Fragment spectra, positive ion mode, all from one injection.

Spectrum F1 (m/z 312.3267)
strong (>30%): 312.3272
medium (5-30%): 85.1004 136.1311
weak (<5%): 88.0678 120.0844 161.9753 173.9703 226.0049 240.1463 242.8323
The ion is C20H42NO+. This scan alone may not settle the call. It comes off at 7.9 min.

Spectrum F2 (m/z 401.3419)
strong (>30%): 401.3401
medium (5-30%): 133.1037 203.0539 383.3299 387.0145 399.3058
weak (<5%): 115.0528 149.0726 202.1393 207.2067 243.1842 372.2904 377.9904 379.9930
Best ion formula, uncertain: C27H45O2+. It comes off at 7.9 min.

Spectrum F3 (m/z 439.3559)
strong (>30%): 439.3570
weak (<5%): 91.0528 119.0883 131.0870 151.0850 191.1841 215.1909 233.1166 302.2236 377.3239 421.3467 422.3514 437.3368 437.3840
Best ion formula, uncertain: C30H47O2+. This scan alone may not settle the call. It comes off at 8.0 min.

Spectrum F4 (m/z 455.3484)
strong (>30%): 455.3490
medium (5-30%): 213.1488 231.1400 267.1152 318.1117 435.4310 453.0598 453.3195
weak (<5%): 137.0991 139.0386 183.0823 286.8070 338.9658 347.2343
Best ion formula, uncertain: C28H48NaO3+. Another ion of the same compound would help confirm this. It comes off at 8.0 min.

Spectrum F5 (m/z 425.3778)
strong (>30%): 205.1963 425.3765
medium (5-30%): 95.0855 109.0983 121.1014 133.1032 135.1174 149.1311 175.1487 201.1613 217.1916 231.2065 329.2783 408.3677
The ion is C30H49O+. It comes off at 8.1 min.

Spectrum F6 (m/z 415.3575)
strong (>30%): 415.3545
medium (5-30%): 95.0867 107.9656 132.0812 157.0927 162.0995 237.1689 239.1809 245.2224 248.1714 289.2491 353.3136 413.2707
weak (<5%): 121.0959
Best ion formula, uncertain: C28H47O2+. This scan alone may not settle the call. It comes off at 8.2 min.

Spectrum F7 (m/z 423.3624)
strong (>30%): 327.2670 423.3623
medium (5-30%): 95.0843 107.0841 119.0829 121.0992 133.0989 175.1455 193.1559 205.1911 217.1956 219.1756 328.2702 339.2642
The ion is C30H47O+. This scan alone may not settle the call. It comes off at 8.2 min.

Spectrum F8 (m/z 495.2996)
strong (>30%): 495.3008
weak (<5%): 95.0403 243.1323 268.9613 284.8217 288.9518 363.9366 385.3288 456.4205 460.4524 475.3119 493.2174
The ion is C29H45NaO3P+. Another ion of the same compound would help confirm this. It comes off at 8.2 min.

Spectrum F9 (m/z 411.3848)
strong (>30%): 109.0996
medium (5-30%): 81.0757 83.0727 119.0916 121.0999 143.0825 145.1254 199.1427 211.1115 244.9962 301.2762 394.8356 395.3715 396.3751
The ion is C26H51O3+. This scan alone may not settle the call. Much of the strong signal is not assigned to this ion. It comes off at 8.2 min.

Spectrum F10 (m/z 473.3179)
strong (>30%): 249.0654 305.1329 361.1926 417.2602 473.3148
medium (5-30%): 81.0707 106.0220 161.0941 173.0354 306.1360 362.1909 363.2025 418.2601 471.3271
Best ion formula, uncertain: C31H41N2O2+. This scan alone may not settle the call. It comes off at 8.2 min.

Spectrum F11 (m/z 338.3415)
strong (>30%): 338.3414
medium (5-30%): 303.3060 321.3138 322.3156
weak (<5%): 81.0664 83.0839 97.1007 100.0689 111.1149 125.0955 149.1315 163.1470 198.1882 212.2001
Probably FA 22:1 amide, C22H43NO, as [M+H]+. It comes off at 8.2 min.

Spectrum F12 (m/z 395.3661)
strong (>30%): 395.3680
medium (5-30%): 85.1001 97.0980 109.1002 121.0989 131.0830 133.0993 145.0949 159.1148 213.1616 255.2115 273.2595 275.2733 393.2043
The ion is C29H47+. This scan alone may not settle the call. It comes off at 8.3 min.

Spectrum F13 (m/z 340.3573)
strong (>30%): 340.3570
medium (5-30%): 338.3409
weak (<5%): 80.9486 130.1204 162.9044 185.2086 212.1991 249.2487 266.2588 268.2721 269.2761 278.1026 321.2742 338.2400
Best ion formula, uncertain: C22H46NO+. It comes off at 8.5 min.

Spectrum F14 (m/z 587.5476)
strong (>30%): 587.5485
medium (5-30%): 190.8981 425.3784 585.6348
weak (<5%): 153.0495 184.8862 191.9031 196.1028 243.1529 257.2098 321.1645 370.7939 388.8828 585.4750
Best ion formula, uncertain: C36H72N2NaO2+. Another ion of the same compound would help confirm this. It comes off at 8.8 min.

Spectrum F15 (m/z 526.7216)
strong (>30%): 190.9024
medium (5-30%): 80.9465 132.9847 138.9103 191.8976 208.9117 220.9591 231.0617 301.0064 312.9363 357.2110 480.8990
Reads as inorganic or metal-containing ion. Confidence 0.80. It comes off at 9.1 min.

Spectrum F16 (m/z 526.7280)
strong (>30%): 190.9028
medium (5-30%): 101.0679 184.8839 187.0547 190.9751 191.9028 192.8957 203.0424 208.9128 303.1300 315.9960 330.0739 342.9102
Reads as inorganic or metal-containing ion. Confidence 0.80. It comes off at 9.2 min.

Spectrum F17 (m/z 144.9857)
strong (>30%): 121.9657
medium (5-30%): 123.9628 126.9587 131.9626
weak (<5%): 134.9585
Best ion formula, uncertain: C5H2N2NaS+. Much of the strong signal is not assigned to this ion. It comes off at 9.3 min.

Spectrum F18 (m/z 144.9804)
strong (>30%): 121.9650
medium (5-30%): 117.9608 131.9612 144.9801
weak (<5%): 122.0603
Reads as inorganic or metal-containing ion. Confidence 0.80. It comes off at 9.6 min.

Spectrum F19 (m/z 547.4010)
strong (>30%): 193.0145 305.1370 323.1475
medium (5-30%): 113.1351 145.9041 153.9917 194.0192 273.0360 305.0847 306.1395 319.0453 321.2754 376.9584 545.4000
Best ion formula, uncertain: C33H55O6+. Class: Benzene and substituted derivatives. Confidence 0.80. It comes off at 9.6 min.
Possible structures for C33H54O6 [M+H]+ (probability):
Tris(2-ethylhexyl)trimellitate, CCCCC(CC)COC(=O)c1ccc(C(=O)OCC(CC)CCCC)c(C(=O)OCC(CC)CCCC)c1: 0.22
trioctyl benzene-1,2,4-tricarboxylate, CCCCCCCCOC(=O)c1ccc(C(=O)OCCCCCCCC)c(C(=O)OCCCCCCCC)c1: 0.17
other: 0.61
Peaks:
323.1475 C17H23O6+
305.1370 C17H21O5+

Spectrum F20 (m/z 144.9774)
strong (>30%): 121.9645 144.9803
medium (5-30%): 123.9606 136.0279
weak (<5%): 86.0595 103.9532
Reads as inorganic or metal-containing ion. Confidence 0.80. It comes off at 9.7 min.

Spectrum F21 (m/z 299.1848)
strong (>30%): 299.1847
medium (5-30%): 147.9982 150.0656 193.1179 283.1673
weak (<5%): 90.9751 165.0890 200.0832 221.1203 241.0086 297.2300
Best ion formula, uncertain: C16H27O5+. This scan alone may not settle the call. It comes off at 9.7 min.

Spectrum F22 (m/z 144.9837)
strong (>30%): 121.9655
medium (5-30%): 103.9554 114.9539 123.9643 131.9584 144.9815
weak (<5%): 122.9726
Best ion formula, uncertain: C5H2N2NaS+. This scan alone may not settle the call. Much of the strong signal is not assigned to this ion. It comes off at 10.0 min.

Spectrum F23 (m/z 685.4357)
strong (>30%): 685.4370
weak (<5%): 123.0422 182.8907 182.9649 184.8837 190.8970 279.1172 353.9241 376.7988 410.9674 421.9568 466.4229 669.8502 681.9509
The ion is C42H63NaO4P+. Another ion of the same compound would help confirm this. It comes off at 10.0 min.

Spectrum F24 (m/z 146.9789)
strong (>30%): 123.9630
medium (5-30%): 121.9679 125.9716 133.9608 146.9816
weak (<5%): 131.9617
Reads as inorganic or metal-containing ion. Confidence 0.80. It comes off at 10.0 min.

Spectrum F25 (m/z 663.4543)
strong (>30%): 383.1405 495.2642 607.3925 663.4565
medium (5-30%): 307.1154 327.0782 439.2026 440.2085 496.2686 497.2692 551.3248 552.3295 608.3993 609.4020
[M+H]+ of C42H63O4P, probably Tris(2,4-di-tert-butylphenyl)phosphate, CC(C)(C)c1ccc(OP(=O)(Oc2ccc(C(C)(C)C)cc2C(C)(C)C)Oc2ccc(C(C)(C)C)cc2C(C)(C)C)c(C(C)(C)C)c1. Class: Organic phosphoric acids and derivatives. Confidence 0.78. It comes off at 10.0 min.
Possible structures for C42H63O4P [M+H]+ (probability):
Tris(2,4-di-tert-butylphenyl)phosphate, CC(C)(C)c1ccc(OP(=O)(Oc2ccc(C(C)(C)C)cc2C(C)(C)C)Oc2ccc(C(C)(C)C)cc2C(C)(C)C)c(C(C)(C)C)c1: 0.78
other: 0.22
Peaks:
663.4565 C42H64O4P+ (precursor)
608.3993 C38H57O4P+•
607.3925 C38H56O4P+
495.2642 C30H40O4P+
440.2085 C26H33O4P+•
439.2026 C26H32O4P+
383.1405 C22H24O4P+
327.0782 C18H16O4P+

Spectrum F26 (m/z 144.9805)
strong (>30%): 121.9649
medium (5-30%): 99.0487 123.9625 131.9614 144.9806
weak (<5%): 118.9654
Reads as inorganic or metal-containing ion. Confidence 0.80. It comes off at 10.2 min.

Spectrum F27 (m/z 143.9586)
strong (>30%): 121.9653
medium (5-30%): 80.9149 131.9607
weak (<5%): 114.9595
Reads as inorganic or metal-containing ion. This scan alone may not settle the call. Confidence 0.55. It comes off at 10.3 min.

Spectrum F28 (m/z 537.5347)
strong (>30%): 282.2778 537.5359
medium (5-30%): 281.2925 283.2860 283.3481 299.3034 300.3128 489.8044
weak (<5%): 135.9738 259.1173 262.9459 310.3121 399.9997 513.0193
Ion C34H69N2O2+, likely [M+H]+ of C34H68N2O2; structure open. Confidence 0.78. It comes off at 10.3 min.
Possible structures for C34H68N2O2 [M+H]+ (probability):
N-[2-(hexadecanoylamino)ethyl]hexadecanamide, CCCCCCCCCCCCCCCC(=O)NCCNC(=O)CCCCCCCCCCCCCCC: 0.32
2-hexyl-N-[2-(2-hexyldecanoylamino)ethyl]decanamide, CCCCCCCCC(CCCCCC)C(=O)NCCNC(=O)C(CCCCCC)CCCCCCCC: 0.05
other: 0.63
Peaks:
537.5359 C34H69N2O2+ (precursor)
282.2778 C18H36NO+

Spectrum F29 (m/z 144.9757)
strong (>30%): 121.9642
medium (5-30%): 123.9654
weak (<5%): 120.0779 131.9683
Reads as inorganic or metal-containing ion. This scan alone may not settle the call. Confidence 0.51. It comes off at 10.4 min.

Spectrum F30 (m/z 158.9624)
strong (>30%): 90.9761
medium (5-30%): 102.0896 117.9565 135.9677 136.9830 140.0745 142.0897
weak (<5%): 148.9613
Reads as inorganic or metal-containing ion. Confidence 0.80. It comes off at 10.4 min.

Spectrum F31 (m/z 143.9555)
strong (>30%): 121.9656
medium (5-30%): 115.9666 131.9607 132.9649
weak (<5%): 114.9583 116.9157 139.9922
Reads as inorganic or metal-containing ion. Confidence 0.80. It comes off at 10.5 min.
